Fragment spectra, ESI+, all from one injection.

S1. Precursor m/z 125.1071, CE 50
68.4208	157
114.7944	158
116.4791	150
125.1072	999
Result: Best ion formula, uncertain: C7H13N2+. Another ion of the same compound would help confirm this. It comes off at 1.0 min.

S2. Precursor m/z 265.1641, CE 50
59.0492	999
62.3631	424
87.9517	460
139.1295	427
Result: The ion is C12H25O6+. Much of the strong signal is not assigned to this ion. It comes off at 1.4 min.

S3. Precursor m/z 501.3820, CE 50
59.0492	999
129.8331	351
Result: [M+NH4]+ of C24H50O9; best candidate, uncertain: PPG (8), CC(O)COC(C)COC(C)COC(C)COC(C)COC(C)COC(C)COC(C)CO. The selected precursor is its M+1 isotope peak. It comes off at 0.8 min.

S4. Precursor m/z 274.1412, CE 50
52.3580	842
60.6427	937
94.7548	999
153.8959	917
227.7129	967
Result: Best ion formula, uncertain: C19H17N2+. The selected precursor is its M+1 isotope peak. The spectrum may be mixed. It comes off at 0.9 min.

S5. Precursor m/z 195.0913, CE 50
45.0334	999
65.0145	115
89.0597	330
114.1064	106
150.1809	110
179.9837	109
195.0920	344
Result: No confident match or formula. The spectrum may be mixed. It comes off at 5.3 min.

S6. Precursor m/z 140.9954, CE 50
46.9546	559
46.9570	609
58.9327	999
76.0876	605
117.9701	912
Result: Reads as inorganic or metal-containing ion. The spectrum may be mixed. It comes off at 5.4 min.

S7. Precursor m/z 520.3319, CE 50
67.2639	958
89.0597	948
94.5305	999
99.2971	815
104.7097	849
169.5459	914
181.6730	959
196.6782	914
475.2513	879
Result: Best ion formula, uncertain: C22H50NO12+. This scan alone may not settle the call. Much of the strong signal is not assigned to this ion. It comes off at 1.5 min.

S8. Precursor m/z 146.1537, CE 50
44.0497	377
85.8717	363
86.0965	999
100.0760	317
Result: Likely formula C8H19NO ([M+H]+, ion C8H20NO+). The spectrum may be mixed. It comes off at 1.0 min.
Candidates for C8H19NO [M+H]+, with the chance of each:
- 2-(Diisopropylamino)ethanol, CC(C)N(CCO)C(C)C 26%
- something else 74%
Annotated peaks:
- 86.0965 = C5H12N+ (C3H8O lost)
- 44.0497 = C2H6N+

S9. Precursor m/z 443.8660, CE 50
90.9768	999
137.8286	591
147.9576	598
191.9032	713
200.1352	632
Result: Reads as inorganic or metal-containing ion. It comes off at 8.6 min.

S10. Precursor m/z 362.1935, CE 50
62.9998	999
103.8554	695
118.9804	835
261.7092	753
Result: Best ion formula, uncertain: C15H33KNO6+. Another ion of the same compound would help confirm this. Much of the strong signal is not assigned to this ion. It comes off at 0.9 min.

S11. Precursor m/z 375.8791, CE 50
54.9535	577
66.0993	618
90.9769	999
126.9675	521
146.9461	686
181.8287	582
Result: Reads as inorganic or metal-containing ion. It comes off at 8.6 min.

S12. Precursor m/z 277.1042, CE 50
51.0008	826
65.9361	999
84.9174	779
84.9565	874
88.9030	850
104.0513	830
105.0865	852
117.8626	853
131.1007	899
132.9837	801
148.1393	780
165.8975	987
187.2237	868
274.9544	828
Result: Best ion formula, uncertain: C10H22KO6+. Another ion of the same compound would help confirm this. Much of the strong signal is not assigned to this ion. It comes off at 5.2 min.

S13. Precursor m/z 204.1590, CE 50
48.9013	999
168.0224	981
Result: Best ion formula, uncertain: C10H22NO3+. Another ion of the same compound would help confirm this. It comes off at 0.9 min.

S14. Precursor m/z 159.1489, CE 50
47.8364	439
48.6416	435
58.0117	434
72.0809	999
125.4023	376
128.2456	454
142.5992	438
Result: The ion is C8H19N2O+. Another ion of the same compound would help confirm this. Much of the strong signal is not assigned to this ion. It comes off at 8.1 min.

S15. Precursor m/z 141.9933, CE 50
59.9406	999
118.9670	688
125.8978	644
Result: Reads as inorganic or metal-containing ion. This scan alone may not settle the call. The spectrum may be mixed. It comes off at 8.3 min.

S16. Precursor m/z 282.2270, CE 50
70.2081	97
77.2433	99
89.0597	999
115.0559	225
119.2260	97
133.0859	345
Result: Best ion formula, uncertain: C13H32NO5+. It comes off at 0.9 min.
Annotated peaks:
- 133.0859 = C6H13O3+
- 89.0597 = C4H9O2+

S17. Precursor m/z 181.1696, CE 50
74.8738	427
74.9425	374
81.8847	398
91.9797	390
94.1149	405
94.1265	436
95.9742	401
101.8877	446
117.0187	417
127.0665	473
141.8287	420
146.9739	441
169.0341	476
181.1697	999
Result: Best ion formula, uncertain: C11H21N2+. Another ion of the same compound would help confirm this. Much of the strong signal is not assigned to this ion. It comes off at 1.5 min.

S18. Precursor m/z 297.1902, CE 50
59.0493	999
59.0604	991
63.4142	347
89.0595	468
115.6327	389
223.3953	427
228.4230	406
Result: The ion is C13H29O7+. Much of the strong signal is not assigned to this ion. The spectrum may be mixed. It comes off at 0.9 min.

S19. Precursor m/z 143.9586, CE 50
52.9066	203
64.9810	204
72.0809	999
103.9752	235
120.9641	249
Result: Reads as inorganic or metal-containing ion. The spectrum may be mixed. It comes off at 8.2 min.

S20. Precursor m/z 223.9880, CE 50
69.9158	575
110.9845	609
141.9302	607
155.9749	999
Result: Reads as inorganic or metal-containing ion. It comes off at 2.6 min.

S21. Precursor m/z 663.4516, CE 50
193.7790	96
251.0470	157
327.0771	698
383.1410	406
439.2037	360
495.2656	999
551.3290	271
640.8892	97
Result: [M+H]+ of C42H63O4P; probably Tris(2,4-di-tert-butylphenyl)phosphate, CC(C)(C)c1ccc(OP(=O)(Oc2ccc(C(C)(C)C)cc2C(C)(C)C)Oc2ccc(C(C)(C)C)cc2C(C)(C)C)c(C(C)(C)C)c1 or a near isomer. Class: Organic phosphoric acids and derivatives. It comes off at 2.0 min.
Candidates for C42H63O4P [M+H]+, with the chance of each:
- Tris(2,4-di-tert-butylphenyl)phosphate, CC(C)(C)c1ccc(OP(=O)(Oc2ccc(C(C)(C)C)cc2C(C)(C)C)Oc2ccc(C(C)(C)C)cc2C(C)(C)C)c(C(C)(C)C)c1 30%
- tris(3,5-ditert-butylphenyl) phosphate, CC(C)(C)c1cc(OP(=O)(Oc2cc(C(C)(C)C)cc(C(C)(C)C)c2)Oc2cc(C(C)(C)C)cc(C(C)(C)C)c2)cc(C(C)(C)C)c1 5%
- tris[2-(2,4,4-trimethylpentan-2-yl)phenyl] phosphate, CC(C)(C)CC(C)(C)c1ccccc1OP(=O)(Oc1ccccc1C(C)(C)CC(C)(C)C)Oc1ccccc1C(C)(C)CC(C)(C)C 5%
- something else 60%
Annotated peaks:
- 551.3290 = C34H48O4P+
- 495.2656 = C30H40O4P+
- 439.2037 = C26H32O4P+
- 383.1410 = C22H24O4P+
- 327.0771 = C18H16O4P+
- 251.0470 = C12H12O4P+

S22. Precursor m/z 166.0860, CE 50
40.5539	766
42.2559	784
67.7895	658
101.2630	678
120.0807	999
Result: The ion is C9H12NO2+. Another ion of the same compound would help confirm this. Much of the strong signal is not assigned to this ion. It comes off at 1.6 min.

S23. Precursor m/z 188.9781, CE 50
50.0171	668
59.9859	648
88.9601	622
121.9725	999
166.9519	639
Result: Reads as inorganic or metal-containing ion. It comes off at 7.3 min.

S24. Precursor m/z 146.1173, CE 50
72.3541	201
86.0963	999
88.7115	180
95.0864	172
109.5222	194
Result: Best ion formula, uncertain: C7H16NO2+. May be an in-source fragment. It comes off at 4.6 min.
Annotated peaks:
- 86.0963 = C5H12N+ (C2H4O2 lost)

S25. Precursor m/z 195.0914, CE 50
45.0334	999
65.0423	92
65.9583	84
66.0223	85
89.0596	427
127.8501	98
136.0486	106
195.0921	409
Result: No annotation. The spectrum may be mixed. It comes off at 1.6 min.

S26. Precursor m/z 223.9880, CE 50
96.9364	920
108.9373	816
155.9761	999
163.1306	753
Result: Reads as inorganic or metal-containing ion. It comes off at 4.6 min.

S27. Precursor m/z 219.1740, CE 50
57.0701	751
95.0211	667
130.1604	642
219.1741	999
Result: Best ion formula, uncertain: C15H23O+. It comes off at 1.6 min.

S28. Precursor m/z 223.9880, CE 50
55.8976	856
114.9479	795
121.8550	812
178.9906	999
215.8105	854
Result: Reads as inorganic or metal-containing ion. It comes off at 2.2 min.

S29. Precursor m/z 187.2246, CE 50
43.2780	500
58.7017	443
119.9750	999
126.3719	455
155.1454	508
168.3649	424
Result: Best ion formula, uncertain: C12H28N+. The selected precursor is its M+1 isotope peak. The spectrum may be mixed. It comes off at 1.6 min.

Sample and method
Acquired on: Thermo Orbitrap Exploris 240
Run type: blank
Project: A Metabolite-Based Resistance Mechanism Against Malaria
